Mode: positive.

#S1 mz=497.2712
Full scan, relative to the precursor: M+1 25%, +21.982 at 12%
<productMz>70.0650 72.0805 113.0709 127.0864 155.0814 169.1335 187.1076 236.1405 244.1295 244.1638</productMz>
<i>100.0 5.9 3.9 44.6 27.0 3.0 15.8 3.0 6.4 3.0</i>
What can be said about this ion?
[M+H]+ of C22H36N6O7; a weak lead is CC(NC(=O)C1CCCN1C(=O)CNC(=O)C(NC(=O)C1CCCN1C(=O)CN)C(C)C)C(=O)O or something close to it. Eluted at 6.9 min. Energy setting: 50.
Candidates for C22H36N6O7 [M+H]+, with the chance of each: 55% CC(NC(=O)C1CCCN1C(=O)CNC(=O)C(NC(=O)C1CCCN1C(=O)CN)C(C)C)C(=O)O; 45% other
Annotated peaks: m/z 70.0650 C4H8N+; m/z 72.0805 C4H10N+; m/z 127.0864 C6H11N2O+; m/z 155.0814 C7H11N2O2+; m/z 187.1076 C8H15N2O3+; m/z 244.1295 C10H18N3O4+

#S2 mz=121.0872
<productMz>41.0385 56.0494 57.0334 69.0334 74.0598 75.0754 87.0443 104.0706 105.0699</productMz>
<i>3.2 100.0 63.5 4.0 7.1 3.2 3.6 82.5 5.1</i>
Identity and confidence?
Low-mass fragments fit 105.0699 C8H9+, 56.0494 C3H6N+. Eluted at 6.9 min. Energy setting: 50.

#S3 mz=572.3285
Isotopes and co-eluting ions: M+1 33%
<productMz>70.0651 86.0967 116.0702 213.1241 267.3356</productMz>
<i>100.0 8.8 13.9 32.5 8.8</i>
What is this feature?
Low-mass fragments fit 116.0702 C5H10NO2+, 86.0967 C5H12N+, 70.0651 C4H8N+. Often a marker: 70.0651 (proline immonium); isomers are possible. Eluted at 6.9 min. Energy setting: 50.

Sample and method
Mass spectrometer: Thermo Orbitrap Exploris 240
Run type: pooled QC
This injection: material: Bacterial cells
Data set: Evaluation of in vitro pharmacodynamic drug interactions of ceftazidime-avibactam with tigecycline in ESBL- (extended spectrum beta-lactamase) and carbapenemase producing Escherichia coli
